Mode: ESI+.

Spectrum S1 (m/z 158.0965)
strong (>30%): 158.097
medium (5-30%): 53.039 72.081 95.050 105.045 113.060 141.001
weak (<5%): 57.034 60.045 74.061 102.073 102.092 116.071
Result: Ion formula probably C11H12N+. Possibly formed in the source. Retention time: 901 s.

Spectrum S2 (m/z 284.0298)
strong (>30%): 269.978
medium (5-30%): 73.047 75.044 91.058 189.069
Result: Reads as inorganic or metal-containing ion. A better scan would help confirm this. (p = 0.78). Retention time: 902 s.

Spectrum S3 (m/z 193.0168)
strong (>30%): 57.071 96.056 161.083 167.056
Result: Reads as siloxane background ion. A better scan would help confirm this. (p = 0.93). Retention time: 903 s.

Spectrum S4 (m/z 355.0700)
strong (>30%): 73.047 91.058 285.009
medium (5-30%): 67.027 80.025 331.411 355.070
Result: Reads as siloxane background ion. (p = 0.95). Retention time: 904 s.

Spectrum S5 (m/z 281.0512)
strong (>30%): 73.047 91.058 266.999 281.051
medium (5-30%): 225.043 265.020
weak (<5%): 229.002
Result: Reads as siloxane background ion. (p = 0.95). Retention time: 904 s.

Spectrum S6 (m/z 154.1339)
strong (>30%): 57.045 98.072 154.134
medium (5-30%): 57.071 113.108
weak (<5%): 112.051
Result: Ion C8H16N3+, likely [M+H]+ of C8H15N3; structure open. (p = 0.89). Retention time: 905 s.
Peaks:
- 154.134 = precursor
- 113.108 = C6H13N2+
- 98.072 = C4H8N3+
- 57.071 = C4H9+
- 57.045 = C2H5N2+

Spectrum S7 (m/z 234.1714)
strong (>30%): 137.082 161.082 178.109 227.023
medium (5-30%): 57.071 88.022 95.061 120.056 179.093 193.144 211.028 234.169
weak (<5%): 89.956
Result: Ion C12H20N5+, likely [M+H]+ of C12H19N5; structure open. (p = 0.75). Retention time: 905 s.
Peaks:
- 178.109 = C8H12N5+
- 161.082 = C8H9N4+
- 137.082 = C6H9N4+
- 120.056 = C6H6N3+
- 95.061 = C5H7N2+
- 57.071 = C4H9+

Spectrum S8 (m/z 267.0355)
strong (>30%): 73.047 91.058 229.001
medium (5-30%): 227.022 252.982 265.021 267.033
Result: Probably not a sample metabolite as such: iron adduct ion, FeC8H19O4S+. A better scan would help confirm this. (p = 0.83). Retention time: 905 s.

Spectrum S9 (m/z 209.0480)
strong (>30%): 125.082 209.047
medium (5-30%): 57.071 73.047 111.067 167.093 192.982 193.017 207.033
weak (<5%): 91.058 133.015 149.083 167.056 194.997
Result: Small ions: 111.067 C4H7N4+, 57.071 C4H9+. No formula scored well. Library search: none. Retention time: 906 s.

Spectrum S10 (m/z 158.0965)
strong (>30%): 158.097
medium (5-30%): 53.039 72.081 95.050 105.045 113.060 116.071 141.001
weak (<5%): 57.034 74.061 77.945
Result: Composition C11H12N+; not identified further. Possibly formed in the source. Retention time: 907 s.

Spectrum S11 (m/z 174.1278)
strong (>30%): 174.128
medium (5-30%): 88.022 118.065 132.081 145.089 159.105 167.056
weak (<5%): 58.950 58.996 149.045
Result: Tentatively 2,2,4-Trimethyl-1,2-dihydroquinoline, CC1=CC(C)(C)Nc2ccccc21 (C12H15N, [M+H]+). Retention time: 907 s.

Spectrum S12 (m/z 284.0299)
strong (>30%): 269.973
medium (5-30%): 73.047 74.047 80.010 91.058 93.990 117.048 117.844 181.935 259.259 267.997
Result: Reads as inorganic or metal-containing ion. A better scan would help confirm this. (p = 0.78). Retention time: 908 s.

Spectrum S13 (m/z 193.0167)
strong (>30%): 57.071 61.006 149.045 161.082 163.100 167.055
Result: Reads as siloxane background ion. (p = 0.95). Retention time: 908 s.

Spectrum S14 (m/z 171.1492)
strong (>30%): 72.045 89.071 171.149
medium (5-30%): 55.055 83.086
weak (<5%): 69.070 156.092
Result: Ion C9H19N2O+, likely [M+H]+ of C9H18N2O; structure open. (p = 0.90). Retention time: 909 s.
Candidates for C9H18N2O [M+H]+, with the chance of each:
- 3-Cyclohexyl-1,1-dimethylurea, CN(C)C(=O)NC1CCCCC1: 19%
- other: 81%
Peaks:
- 171.149 = precursor
- 89.071 = C3H9N2O+
- 83.086 = C6H11+
- 72.045 = C3H6NO+
- 69.070 = C5H9+
- 55.055 = C4H7+

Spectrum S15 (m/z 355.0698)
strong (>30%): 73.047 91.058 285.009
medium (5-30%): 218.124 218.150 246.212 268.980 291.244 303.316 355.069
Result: Reads as siloxane background ion. (p = 0.95). Retention time: 910 s.

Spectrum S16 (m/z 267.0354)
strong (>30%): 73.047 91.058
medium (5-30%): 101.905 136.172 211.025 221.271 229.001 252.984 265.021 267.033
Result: Probably not a sample metabolite as such: iron adduct ion, FeC8H19O4S+. A better scan would help confirm this. (p = 0.83). Retention time: 911 s.

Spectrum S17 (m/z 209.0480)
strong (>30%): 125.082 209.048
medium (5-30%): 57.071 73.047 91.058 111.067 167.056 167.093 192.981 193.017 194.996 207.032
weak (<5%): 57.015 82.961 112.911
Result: Small ions: 111.067 C4H7N4+, 57.071 C4H9+. No formula scored well. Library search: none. Retention time: 911 s.

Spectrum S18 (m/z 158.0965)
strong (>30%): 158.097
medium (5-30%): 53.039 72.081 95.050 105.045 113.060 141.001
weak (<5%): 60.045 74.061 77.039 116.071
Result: Composition C11H12N+; not identified further. Possibly formed in the source. Retention time: 912 s.

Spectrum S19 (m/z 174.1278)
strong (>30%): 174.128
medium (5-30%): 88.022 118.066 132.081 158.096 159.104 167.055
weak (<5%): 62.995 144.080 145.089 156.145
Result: Likely 2,2,4-Trimethyl-1,2-dihydroquinoline, CC1=CC(C)(C)Nc2ccccc21 (C12H15N, [M+H]+). (p = 0.70). Retention time: 913 s.
Candidates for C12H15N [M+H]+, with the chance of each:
- 2,2,4-Trimethyl-1,2-dihydroquinoline, CC1=CC(C)(C)Nc2ccccc21: 70%
- other: 30%
Peaks:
- 174.128 = precursor
- 159.104 = C11H13N+•
- 158.096 = C11H12N+
- 145.089 = C10H11N+•
- 132.081 = C9H10N+
- 118.066 = C8H8N+

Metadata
Source given for the study: environmental samples
MS platform: Q Exactive
Material: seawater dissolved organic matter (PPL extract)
Setting: shipboard incubation experiment
Method: LC-MS/MS positive mode, Q Exactive
Title: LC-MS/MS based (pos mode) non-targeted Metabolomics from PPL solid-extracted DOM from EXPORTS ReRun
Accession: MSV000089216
